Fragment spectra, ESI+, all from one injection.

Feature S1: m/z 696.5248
strong (>30%): 309.2786 [C20H37O2+]
medium (5-30%): 89.0597 [C4H9O2+] 133.0859 [C6H13O3+] 310.2820
weak (<5%): 69.0700 83.0855 95.0855 100.1121 177.1121 210.1488 [C12H20NO2+] 228.1594
Call: [M+NH4]+ of C36H70O11; a weak lead is CCCCCCCCC=CCCCCCCCC(=O)OCCOCCOCCOCCOCCOCCOCCOCCOCCO or something close to it. Class: Fatty Acyls. RT 8.4 min.
Structure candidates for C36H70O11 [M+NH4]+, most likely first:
CCCCCCCCC=CCCCCCCCC(=O)OCCOCCOCCOCCOCCOCCOCCOCCOCCO (65%)
not listed (35%)

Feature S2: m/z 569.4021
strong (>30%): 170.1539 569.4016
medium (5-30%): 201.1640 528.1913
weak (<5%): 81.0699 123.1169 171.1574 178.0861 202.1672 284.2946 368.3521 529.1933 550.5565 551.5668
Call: Composition C30H58NaO8+; not identified further. This ion alone may not settle the call. RT 8.5 min.

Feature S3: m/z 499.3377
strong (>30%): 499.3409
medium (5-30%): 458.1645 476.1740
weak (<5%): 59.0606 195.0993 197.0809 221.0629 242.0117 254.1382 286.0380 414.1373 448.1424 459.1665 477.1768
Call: Tentative composition C29H48NaO5+. This scan alone may not settle the call. RT 8.4 min.

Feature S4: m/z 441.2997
strong (>30%): 69.0700 [C5H9+] 149.1325 [C11H17+] 196.0969 201.1638 [C15H21+] 315.2317 [C21H31O2+ loss of C7H10O2] 400.2482
medium (5-30%): 81.0699 [C6H9+] 83.0855 [C6H11+] 95.0856 [C7H11+] 107.0855 [C8H11+] 109.0648 [C7H9O+] 145.1012 [C11H13+] 191.1067 [C12H15O2+] 382.2374
Call: C28H41O4+; most likely C28H40O4 as [M+H]+. No structure assigned. RT 8.5 min.
Structure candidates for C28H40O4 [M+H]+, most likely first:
Jiangxienone, CC(C)C(C)C=CC(C)C1CCC2C(=CC(=O)OC3(C)CCC=CC3=O)C(=O)CCC21C (16%)
not listed (84%)

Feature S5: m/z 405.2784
strong (>30%): 69.0700 [C5H9+] 405.2784 [C28H37O2+ precursor]
medium (5-30%): 57.0702 [C4H9+] 83.0856 [C6H11+] 95.0856 [C7H11+] 137.1326 [C10H17+] 223.1117 [C16H15O+ loss of C12H22O] 237.1274 [C17H17O+ loss of C11H20O] 263.1432 [C19H19O+ loss of C9H18O] 277.1586 [C20H21O+ loss of C8H16O] 279.1380 [C19H19O2+ loss of C9H18] 280.1455 [C19H20O2+•] 281.1528 [C19H21O2+ loss of C9H16] 360.3233
Call: Tentative composition C28H37O2+. RT 8.6 min.

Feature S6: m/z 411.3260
strong (>30%): 69.0700 [C5H9+] 173.0962 [C12H13O+] 182.1177 191.1068 [C12H15O2+] 214.1075 393.3152 [C28H41O+ loss of H2O] 411.3257 [C28H43O2+ precursor]
medium (5-30%): 57.0702 [C4H9+] 83.0855 [C6H11+] 170.1177 175.1118 [C12H15O+] 213.1637 [C16H21+ loss of C12H22O2] 215.1432 [C15H19O+ loss of C13H24O] 394.2742
Call: [M+H]+ of C28H42O2; a weak lead is CC(C)C(C)C=CC(C)C1CCC2C3=C(CCC21C)C1(C)CCC(O)CC1=CC3=O or something close to it. RT 8.5 min.
Structure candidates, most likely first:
CC(C)C(C)C=CC(C)C1CCC2C3=C(CCC21C)C1(C)CCC(O)CC1=CC3=O as [M+H]+ (36%)
Ergosterol peroxide, CC(C)C(C)C=CC(C)C1CCC2C1(C)CCC1C23C=CC2(CC(O)CCC12C)OO3 as [M+H-H2O]+ (5%)
not listed (59%)

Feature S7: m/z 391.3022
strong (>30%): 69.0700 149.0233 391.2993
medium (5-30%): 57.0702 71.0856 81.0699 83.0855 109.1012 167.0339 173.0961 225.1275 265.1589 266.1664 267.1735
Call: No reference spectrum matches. Formula: undetermined. Small ions: 109.1012 C8H13+, 83.0855 C6H11+, 81.0699 C6H9+, 71.0856 C5H11+, 69.0700 C5H9+, 57.0702 C4H9+. RT 8.5 min.

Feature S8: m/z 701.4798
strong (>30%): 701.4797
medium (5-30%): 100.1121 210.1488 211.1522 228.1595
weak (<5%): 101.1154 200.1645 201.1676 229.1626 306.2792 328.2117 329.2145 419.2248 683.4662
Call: Composition C36H70NaO11+; not identified further. This ion alone may not settle the call. RT 8.4 min.

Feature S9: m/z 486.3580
strong (>30%): 315.2316 [C21H31O2+ loss of C9H17NO2]
medium (5-30%): 69.0700 [C5H9+] 83.0855 [C6H11+] 109.0648 [C7H9O+] 125.1325 [C9H17+] 149.1325 [C11H17+] 191.1067 [C12H15O2+] 219.2108 [C16H27+] 245.1535 [C16H21O2+] 316.2351 333.2422 [C21H33O3+ loss of C9H15NO] 446.2664
weak (<5%): 57.0702 [C4H9+] 95.0855 [C7H11+]
Call: Tentative composition C30H48NO4+. This ion alone may not settle the call. RT 8.5 min.

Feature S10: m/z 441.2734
strong (>30%): 196.0968 [C10H14NO3+] 201.1637 [C15H21+] 400.2479 [C24H34NO4+ loss of C2H3N]
medium (5-30%): 69.0700 [C5H9+] 81.0699 [C6H9+] 84.0443 [C4H6NO+] 105.0699 [C8H9+] 107.0855 [C8H11+] 145.1011 [C11H13+] 159.1167 [C12H15+] 178.0862 [C10H12NO2+] 202.1671 332.1854 [C19H26NO4+ loss of C7H11N] 382.2373 [C24H32NO3+ loss of C2H5NO]
Call: Tentative composition C26H37N2O4+. This ion alone may not settle the call. RT 8.4 min.

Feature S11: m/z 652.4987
strong (>30%): 309.2787 [C20H37O2+]
medium (5-30%): 89.0597 133.0860 310.2821
weak (<5%): 69.0700 83.0855 95.0856 177.1122
Call: [M+NH4]+ of C34H66O10; a weak lead is CCCCCCCCC=CCCCCCCCC(=O)OCCOCCOCCOCCOCCOCCOCCOCCO or something close to it. Class: Fatty Acyls. RT 8.5 min.
Structure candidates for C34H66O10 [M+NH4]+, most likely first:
CCCCCCCCC=CCCCCCCCC(=O)OCCOCCOCCOCCOCCOCCOCCOCCO (59%)
not listed (41%)

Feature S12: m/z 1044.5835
strong (>30%): 135.0803 [C9H11O+] 173.0960 [C12H13O+] 191.1066 [C12H15O2+]
medium (5-30%): 107.0491 [C7H7O+] 133.0648 [C9H9O+] 309.2059 [C18H29O4+] 325.1794 [C21H25O3+] 457.2369 [C30H33O4+]
weak (<5%): 136.0838 147.0803 [C10H11O+] 267.1379 285.1483 609.3200 741.3771
Call: C63H82NO12+; most likely C63H78O12 as [M+NH4]+. No structure assigned. RT 8.5 min.

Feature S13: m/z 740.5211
strong (>30%): 306.2790 [C20H36NO+]
medium (5-30%): 67.0544 [C5H7+] 69.0700 [C5H9+] 81.0699 [C6H9+] 95.0855 [C7H11+] 109.1012 [C8H13+] 307.2823 337.2735 [C21H37O3+] 599.5032 [C39H67O4+ loss of C2H8NO4P] 600.5068
weak (<5%): 83.0855 [C6H11+] 93.0699 [C7H9+] 123.1168 [C9H15+] 309.2784 [C20H37O2+]
Call: C41H75NO8P+; most likely C41H74NO8P as [M+H]+. No structure assigned. Class: Glycerophospholipids. RT 8.5 min.
Structure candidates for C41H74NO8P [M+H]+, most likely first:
LNAPE 18:2/N-18:2, CCCCCC=CCC=CCCCCCCCC(=O)NCCOP(=O)(O)OCC(O)COC(=O)CCCCCCCC=CCC=CCCCCC (30%)
not listed (70%)

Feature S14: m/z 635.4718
strong (>30%): 309.2788 [C20H37O2+]
medium (5-30%): 89.0597 133.0860 310.2823
weak (<5%): 69.0700 81.0699 83.0855 95.0856
Call: [M+H]+ of C34H66O10; a weak lead is CCCCCCCCC=CCCCCCCCC(=O)OCCOCCOCCOCCOCCOCCOCCOCCO or something close to it. Class: Fatty Acyls. RT 8.5 min.
Structure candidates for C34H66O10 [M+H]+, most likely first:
CCCCCCCCC=CCCCCCCCC(=O)OCCOCCOCCOCCOCCOCCOCCOCCO (66%)
not listed (34%)

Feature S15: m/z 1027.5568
strong (>30%): 135.0804 [C9H11O+] 173.0961 [C12H13O+]
medium (5-30%): 107.0491 [C7H7O+] 133.0648 [C9H9O+] 191.1067 [C12H15O2+] 285.1484 [C18H21O3+] 309.2059 [C18H29O4+] 325.1796 [C21H25O3+] 457.2368 [C30H33O4+]
weak (<5%): 105.0699 [C8H9+] 147.0804 [C10H11O+] 327.1951 609.3201 [C39H45O6+] 741.3779
Call: Tentative composition C63H79O12+. RT 8.5 min.

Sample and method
Source: Alternaria
Instrument: Q Exactive
Sample: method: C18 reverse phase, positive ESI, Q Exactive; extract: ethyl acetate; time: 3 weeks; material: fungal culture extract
Dataset: Chemical and Genetic Fungal Diversity
